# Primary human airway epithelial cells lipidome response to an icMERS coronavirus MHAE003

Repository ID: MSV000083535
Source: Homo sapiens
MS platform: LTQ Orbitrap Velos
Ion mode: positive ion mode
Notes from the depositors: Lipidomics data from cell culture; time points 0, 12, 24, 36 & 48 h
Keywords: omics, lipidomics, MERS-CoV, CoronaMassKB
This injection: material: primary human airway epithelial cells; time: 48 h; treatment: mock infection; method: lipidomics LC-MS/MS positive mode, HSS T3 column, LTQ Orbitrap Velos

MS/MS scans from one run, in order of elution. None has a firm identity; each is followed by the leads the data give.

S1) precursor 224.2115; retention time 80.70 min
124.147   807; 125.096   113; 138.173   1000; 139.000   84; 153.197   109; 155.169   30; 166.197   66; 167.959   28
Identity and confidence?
Ion formula C13H26N3+; adduct and structure open. A better scan would help confirm this. Much of the strong signal is not assigned to this ion.

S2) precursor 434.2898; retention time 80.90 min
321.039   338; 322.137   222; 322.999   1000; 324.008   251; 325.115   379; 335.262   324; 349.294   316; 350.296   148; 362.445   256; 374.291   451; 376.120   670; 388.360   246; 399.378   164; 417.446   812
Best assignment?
Tentative composition C25H40NO5+. A better scan would help confirm this. Much of the strong signal is not assigned to this ion.

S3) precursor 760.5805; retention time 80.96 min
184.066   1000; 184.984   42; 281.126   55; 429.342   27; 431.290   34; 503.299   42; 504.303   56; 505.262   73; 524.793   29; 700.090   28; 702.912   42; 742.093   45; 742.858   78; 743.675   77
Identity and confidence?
Tentative composition C42H83NO8P+. Likely class: Glycerophospholipids.
Peak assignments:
  m/z 184.984 C3H6O7P+

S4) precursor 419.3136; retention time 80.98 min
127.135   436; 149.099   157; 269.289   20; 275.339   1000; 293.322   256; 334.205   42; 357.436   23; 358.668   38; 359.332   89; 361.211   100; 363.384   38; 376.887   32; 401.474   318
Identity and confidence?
Tentative composition C26H43O4+. A better scan would help confirm this. Much of the strong signal is not assigned to this ion.

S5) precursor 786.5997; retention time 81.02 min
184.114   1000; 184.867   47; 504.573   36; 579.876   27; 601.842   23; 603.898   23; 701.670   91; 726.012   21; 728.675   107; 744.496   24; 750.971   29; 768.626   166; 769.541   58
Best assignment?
Tentative composition C44H85NO8P+. Much of the strong signal is not assigned to this ion.

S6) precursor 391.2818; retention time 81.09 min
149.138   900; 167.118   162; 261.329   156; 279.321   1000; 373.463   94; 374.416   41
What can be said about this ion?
Tentative composition C24H39O4+. A better scan would help confirm this. Much of the strong signal is not assigned to this ion.

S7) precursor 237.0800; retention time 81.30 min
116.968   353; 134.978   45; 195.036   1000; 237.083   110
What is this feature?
Reads as calcium adduct ion (CaC8H21O3S+).

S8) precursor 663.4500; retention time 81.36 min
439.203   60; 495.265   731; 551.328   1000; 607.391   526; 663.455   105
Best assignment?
[M+H]+ of C42H63O4P, probably Tris(2,4-di-tert-butylphenyl)phosphate, CC(C)(C)c1ccc(OP(=O)(Oc2ccc(C(C)(C)C)cc2C(C)(C)C)Oc2ccc(C(C)(C)C)cc2C(C)(C)C)c(C(C)(C)C)c1. Likely class: Organic phosphoric acids and derivatives.
Peak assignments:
  m/z 663.455 C42H64O4P+ (precursor)
  m/z 607.391 C38H56O4P+ (C4H8 lost)
  m/z 551.328 C34H48O4P+
  m/z 495.265 C30H40O4P+
  m/z 439.203 C26H32O4P+
Structure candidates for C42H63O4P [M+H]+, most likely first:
  Tris(2,4-di-tert-butylphenyl)phosphate, CC(C)(C)c1ccc(OP(=O)(Oc2ccc(C(C)(C)C)cc2C(C)(C)C)Oc2ccc(C(C)(C)C)cc2C(C)(C)C)c(C(C)(C)C)c1 0.80
  tris(3,5-ditert-butylphenyl) phosphate, CC(C)(C)c1cc(OP(=O)(Oc2cc(C(C)(C)C)cc(C(C)(C)C)c2)Oc2cc(C(C)(C)C)cc(C(C)(C)C)c2)cc(C(C)(C)C)c1 0.04
  other 0.16

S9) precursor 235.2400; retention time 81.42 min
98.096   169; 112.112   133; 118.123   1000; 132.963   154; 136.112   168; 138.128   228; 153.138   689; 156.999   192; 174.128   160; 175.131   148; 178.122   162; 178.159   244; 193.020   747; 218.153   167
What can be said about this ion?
Possibly a dimer of the ion at 118.123.

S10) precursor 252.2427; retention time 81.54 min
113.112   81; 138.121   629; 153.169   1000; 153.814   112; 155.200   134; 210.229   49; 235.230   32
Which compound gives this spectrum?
Ion formula C15H30N3+; adduct and structure open. A better scan would help confirm this. Much of the strong signal is not assigned to this ion.

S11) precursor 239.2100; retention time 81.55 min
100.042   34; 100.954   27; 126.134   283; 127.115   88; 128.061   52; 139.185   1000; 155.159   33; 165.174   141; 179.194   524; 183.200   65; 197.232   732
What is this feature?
Ion formula C14H27N2O+; adduct and structure open. A better scan would help confirm this. Much of the strong signal is not assigned to this ion.

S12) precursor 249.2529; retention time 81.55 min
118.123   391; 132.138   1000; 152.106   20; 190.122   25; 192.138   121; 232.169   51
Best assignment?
By mass alone: 132.138 C7H18NO+, 118.123 C6H16NO+.

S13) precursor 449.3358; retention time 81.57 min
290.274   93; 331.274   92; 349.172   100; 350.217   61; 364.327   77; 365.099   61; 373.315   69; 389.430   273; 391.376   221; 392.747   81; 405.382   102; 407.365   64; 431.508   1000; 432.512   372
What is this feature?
Tentative composition C26H45N2O4+. A better scan would help confirm this. Much of the strong signal is not assigned to this ion.

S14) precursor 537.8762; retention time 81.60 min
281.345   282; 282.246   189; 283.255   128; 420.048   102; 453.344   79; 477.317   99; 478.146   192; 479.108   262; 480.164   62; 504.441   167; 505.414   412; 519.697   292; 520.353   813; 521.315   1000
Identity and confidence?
Likely inorganic or metal-containing ion. A better scan would help confirm this.

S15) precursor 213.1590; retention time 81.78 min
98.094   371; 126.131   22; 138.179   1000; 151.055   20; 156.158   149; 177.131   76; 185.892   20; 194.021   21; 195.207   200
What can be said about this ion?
Ion formula C11H21N2O2+; adduct and structure open. A better scan would help confirm this. Much of the strong signal is not assigned to this ion.

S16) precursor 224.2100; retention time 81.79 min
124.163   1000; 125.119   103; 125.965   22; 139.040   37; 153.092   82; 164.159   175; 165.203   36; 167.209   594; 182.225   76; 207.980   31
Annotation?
Ion formula C13H26N3+; adduct and structure open. A better scan would help confirm this. Much of the strong signal is not assigned to this ion.

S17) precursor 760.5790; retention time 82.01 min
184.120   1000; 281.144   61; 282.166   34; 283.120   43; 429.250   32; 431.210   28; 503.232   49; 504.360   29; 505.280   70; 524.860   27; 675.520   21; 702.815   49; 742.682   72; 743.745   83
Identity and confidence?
Tentative composition C42H83NO8P+. A better scan would help confirm this. Much of the strong signal is not assigned to this ion.

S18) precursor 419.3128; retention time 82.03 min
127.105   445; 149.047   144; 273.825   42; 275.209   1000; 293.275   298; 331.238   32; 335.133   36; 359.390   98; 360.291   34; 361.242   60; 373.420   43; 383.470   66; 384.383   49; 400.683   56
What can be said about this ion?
Tentative composition C26H43O4+. A better scan would help confirm this. Much of the strong signal is not assigned to this ion.

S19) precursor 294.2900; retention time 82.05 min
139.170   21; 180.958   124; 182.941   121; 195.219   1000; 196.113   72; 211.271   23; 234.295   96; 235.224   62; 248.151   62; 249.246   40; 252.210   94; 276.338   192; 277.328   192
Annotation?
Ion formula C18H36N3+; adduct and structure open. A better scan would help confirm this. Much of the strong signal is not assigned to this ion.

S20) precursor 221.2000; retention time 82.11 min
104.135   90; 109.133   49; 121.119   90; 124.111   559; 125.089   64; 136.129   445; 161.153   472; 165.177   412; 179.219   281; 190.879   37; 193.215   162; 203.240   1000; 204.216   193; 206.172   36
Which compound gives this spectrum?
Tentative composition C14H25N2+. Another ion of the same compound would help confirm this. Much of the strong signal is not assigned to this ion.

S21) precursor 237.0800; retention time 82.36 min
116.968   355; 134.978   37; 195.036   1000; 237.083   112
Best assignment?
Reads as calcium adduct ion (CaC8H21O3S+).

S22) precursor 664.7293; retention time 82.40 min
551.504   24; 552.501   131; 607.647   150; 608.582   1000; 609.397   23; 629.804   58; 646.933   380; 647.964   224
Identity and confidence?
Likely inorganic or metal-containing ion.

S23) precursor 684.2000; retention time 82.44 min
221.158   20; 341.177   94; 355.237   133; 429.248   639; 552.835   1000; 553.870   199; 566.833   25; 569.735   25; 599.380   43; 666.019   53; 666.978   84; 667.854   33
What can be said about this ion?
Likely siloxane background ion. A better scan would help confirm this.

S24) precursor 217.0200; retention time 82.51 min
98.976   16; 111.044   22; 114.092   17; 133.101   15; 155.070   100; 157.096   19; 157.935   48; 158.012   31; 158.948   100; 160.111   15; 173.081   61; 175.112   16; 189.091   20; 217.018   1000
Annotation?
No confident match or formula.

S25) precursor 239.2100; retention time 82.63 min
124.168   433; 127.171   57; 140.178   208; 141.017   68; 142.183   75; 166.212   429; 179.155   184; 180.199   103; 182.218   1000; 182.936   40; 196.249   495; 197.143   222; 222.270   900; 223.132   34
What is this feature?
Ion formula C14H27N2O+; adduct and structure open. A better scan would help confirm this. Much of the strong signal is not assigned to this ion.

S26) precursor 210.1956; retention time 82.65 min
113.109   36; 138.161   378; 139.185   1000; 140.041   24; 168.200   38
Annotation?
Ion formula C12H24N3+; adduct and structure open. A better scan would help confirm this. Much of the strong signal is not assigned to this ion.

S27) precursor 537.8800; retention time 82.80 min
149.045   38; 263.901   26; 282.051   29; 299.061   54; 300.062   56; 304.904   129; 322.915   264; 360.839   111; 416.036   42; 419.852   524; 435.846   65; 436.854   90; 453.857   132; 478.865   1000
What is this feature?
Likely inorganic or metal-containing ion.

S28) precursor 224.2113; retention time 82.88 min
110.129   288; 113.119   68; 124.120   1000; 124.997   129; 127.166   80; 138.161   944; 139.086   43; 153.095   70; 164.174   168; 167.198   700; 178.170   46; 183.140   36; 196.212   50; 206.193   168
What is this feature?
Ion formula C13H26N3+; adduct and structure open. A better scan would help confirm this. Much of the strong signal is not assigned to this ion.

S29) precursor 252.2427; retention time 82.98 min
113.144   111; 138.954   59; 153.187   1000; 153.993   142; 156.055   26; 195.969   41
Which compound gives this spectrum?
Ion formula C15H30N3+; adduct and structure open. A better scan would help confirm this. Much of the strong signal is not assigned to this ion.
